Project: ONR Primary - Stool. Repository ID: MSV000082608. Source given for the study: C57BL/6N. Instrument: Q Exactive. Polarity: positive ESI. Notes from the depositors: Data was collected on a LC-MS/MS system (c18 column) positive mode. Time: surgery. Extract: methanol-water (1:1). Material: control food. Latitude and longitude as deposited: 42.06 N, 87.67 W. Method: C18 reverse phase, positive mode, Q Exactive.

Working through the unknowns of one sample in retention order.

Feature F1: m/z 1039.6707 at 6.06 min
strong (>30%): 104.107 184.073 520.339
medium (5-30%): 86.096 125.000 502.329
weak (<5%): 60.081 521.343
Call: Best ion formula, uncertain: C52H101N2O14P2+. Class: Glycerophospholipids.
Peak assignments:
60.081: C3H10N+
86.096: C5H12N+
104.107: C5H14NO+
125.000: C2H6O4P+
184.073: C5H15NO4P+
502.329: C26H49NO6P+

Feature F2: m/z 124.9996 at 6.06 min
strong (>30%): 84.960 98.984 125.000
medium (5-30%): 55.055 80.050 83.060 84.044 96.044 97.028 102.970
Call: Likely inorganic or metal-containing ion. This scan alone may not settle the call.

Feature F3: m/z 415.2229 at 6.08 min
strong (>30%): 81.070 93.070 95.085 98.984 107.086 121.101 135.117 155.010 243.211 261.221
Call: Formula candidates: C21H36O6P+ (score 0.30, explains 100%). By mass alone: 135.117 C10H15+, 121.101 C9H13+, 107.086 C8H11+, 95.085 C7H11+, 93.070 C7H9+, 81.070 C6H9+.

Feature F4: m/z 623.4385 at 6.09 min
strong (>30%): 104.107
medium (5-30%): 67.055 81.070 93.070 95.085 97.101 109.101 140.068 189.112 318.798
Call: By mass alone: 109.101 C8H13+, 104.107 C5H14NO+, 97.101 C7H13+, 95.085 C7H11+, 93.070 C7H9+, 81.070 C6H9+, 67.055 C5H7+. Possible markers: 104.107 (choline).

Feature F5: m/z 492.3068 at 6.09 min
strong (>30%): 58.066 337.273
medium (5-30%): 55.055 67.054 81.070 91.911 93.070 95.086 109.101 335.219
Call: C24H47NO7P+; most likely C24H46NO7P as [M+H]+. No structure assigned. Class: Glycerophospholipids.
Peak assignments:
55.055: C4H7+
58.066: C3H8N+
67.054: C5H7+
81.070: C6H9+
93.070: C7H9+
95.086: C7H11+
109.101: C8H13+
337.273: C21H37O3+
Possible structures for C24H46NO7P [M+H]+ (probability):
CCCCCC=CCC=CCCCCCCCC(=O)OC(CO)COP(=O)(O)OCCNC (in silico), p=9%
CCCCCC=CCC=CCCCCCCCC(=O)OCC(O)COP(=O)(O)OCCNC (in silico), p=6%
none of these, p=85%

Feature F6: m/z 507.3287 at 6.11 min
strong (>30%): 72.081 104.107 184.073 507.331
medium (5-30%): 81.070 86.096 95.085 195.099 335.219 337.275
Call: By mass alone: 104.107 C5H14NO+, 95.085 C7H11+, 86.096 C5H12N+, 81.070 C6H9+, 72.081 C4H10N+. Possible markers: 104.107 (choline).

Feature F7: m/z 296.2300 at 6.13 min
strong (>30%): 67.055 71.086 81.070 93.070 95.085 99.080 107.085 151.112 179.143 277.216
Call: A weak lead: FA 18:3;O, C18H30O3, [M+H]+. The selected precursor is its M+1 isotope peak.

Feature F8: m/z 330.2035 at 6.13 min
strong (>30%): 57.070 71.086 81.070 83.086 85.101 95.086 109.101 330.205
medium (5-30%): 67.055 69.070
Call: C18H29NNaO3+; most likely C18H29NO3 as [M+Na]+. No structure assigned. This ion alone may not settle the call.
Peak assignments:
57.070: C4H9+
67.055: C5H7+
69.070: C5H9+
71.086: C5H11+
81.070: C6H9+
83.086: C6H11+
85.101: C6H13+
95.086: C7H11+
109.101: C8H13+
330.205: precursor
